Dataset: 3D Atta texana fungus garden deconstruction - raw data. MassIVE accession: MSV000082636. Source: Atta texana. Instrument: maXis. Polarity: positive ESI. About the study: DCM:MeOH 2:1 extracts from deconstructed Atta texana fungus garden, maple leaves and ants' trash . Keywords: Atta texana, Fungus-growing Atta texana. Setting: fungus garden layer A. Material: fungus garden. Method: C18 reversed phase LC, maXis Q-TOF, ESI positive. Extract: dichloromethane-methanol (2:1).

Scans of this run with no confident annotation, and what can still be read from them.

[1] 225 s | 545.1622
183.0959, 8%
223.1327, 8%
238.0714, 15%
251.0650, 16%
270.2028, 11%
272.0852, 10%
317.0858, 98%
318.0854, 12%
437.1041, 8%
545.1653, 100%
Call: Ion C25H30NaO12+, likely [M+Na]+ of C25H30O12; structure open. This scan alone may not settle the call.
Peaks: 223.1327 C13H19O3+ | 317.0858 C13H17O9+ | 318.0854 C18H15NaO4+• | 437.1041 C18H22NaO11+ | 545.1653 C25H30NaO12+ precursor

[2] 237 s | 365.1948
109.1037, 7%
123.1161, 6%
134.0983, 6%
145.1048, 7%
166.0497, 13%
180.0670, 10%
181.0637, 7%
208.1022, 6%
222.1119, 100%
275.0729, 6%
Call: Best ion formula, uncertain: C18H30NaO6+. This scan alone may not settle the call.

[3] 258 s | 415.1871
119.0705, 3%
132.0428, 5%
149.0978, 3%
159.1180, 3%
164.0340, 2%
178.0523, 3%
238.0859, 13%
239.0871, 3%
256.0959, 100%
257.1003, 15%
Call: Best ion formula, uncertain: C22H27N2O6+.
Peaks: 238.0859 C15H12NO2+ | 256.0959 C15H14NO3+

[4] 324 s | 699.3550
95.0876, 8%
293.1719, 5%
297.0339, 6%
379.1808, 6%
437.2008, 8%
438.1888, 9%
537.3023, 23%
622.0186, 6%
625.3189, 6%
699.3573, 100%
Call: Best ion formula, uncertain: C33H56NaO14+.

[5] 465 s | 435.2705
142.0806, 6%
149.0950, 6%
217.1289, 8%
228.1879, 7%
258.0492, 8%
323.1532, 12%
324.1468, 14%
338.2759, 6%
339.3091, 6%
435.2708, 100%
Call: Best ion formula, uncertain: C23H40NaO6+. This scan alone may not settle the call.
